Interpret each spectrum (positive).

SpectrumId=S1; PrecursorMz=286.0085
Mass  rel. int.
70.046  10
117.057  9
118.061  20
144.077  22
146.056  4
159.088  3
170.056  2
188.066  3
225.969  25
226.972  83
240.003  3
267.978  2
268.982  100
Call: Ranked ion formulas (unconfirmed): C8H10NNaO7P+ (43% of fragment height). Neutral losses: NH3 to 268.982.

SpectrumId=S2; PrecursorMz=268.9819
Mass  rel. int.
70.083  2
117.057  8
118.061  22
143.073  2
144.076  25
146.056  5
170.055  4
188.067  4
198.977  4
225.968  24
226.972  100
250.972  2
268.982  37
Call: Ranked ion formulas (unconfirmed): C3H11O10P2+ (33% of fragment height). The first would be C3H10O10P2 as [M+H]+. Neutral losses: C2H2O to 226.972.

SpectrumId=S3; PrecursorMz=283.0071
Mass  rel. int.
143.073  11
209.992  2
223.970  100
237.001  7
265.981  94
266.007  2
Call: Tentatively 5-Bromo-tryptophan, NC(Cc1c[nH]c2ccc(Br)cc12)C(=O)O or a related isomer (C11H11BrN2O2, [M+H]+).
Structure candidates for C11H11BrN2O2 [M+H]+, most likely first: 5-Bromo-tryptophan, NC(Cc1c[nH]c2ccc(Br)cc12)C(=O)O (0.22); 2-amino-3-(6-bromo-1H-indol-3-yl)propanoic acid, NC(Cc1c[nH]c2cc(Br)ccc12)C(=O)O (0.18); not listed (0.60)
Fragment ions: 265.981: C11H9BrNO2+ (loss of NH3); 223.970: C9H7BrNO+ (loss of C2H5NO); 143.073: C10H9N+•

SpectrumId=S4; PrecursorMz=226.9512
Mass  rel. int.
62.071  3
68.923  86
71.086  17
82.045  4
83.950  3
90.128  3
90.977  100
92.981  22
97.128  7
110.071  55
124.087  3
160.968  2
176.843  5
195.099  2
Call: No confident match or formula.

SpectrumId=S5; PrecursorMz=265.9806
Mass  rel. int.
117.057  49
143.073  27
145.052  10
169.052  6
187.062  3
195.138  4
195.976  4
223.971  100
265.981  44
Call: Ion C11H9BrNO2+, likely [M+H]+ of C11H8BrNO2; structure open.
Fragment ions: 265.981: C11H9BrNO2+ (precursor); 223.971: C9H7BrNO+ (loss of C2H2O); 143.073: C10H9N+•; 117.057: C8H7N+•

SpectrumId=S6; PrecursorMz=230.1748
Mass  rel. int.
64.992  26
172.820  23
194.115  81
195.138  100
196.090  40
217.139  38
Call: The ion is C12H24NO3+. Much of the strong signal is not assigned to this ion.

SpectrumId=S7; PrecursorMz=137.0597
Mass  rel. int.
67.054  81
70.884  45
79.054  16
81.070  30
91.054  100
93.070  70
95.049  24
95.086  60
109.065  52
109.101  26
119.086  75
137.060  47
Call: Ion C8H9O2+, likely [M+H]+ of C8H8O2; structure open.
Structure candidates for C8H8O2 [M+H]+, most likely first: Phenylacetic acid, O=C(O)Cc1ccccc1 (0.10); 4-Hydroxyphenylacetaldehyde, O=CCc1ccc(O)cc1 (0.04); not listed (0.86)
Fragment ions: 137.060: C8H9O2+ (precursor); 109.065: C7H9O+ (loss of CO); 95.049: C6H7O+ (loss of C2H2O); 93.070: C7H9+ (loss of CO2); 91.054: C7H7+ (loss of CH2O2); 81.070: C6H9+ (loss of C2O2); 79.054: C6H7+ (loss of C2H2O2); 67.054: C5H7+ (loss of C3H2O2)

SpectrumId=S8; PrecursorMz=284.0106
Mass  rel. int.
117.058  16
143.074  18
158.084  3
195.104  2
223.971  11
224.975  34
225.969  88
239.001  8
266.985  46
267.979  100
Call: Reads as inorganic or metal-containing ion.
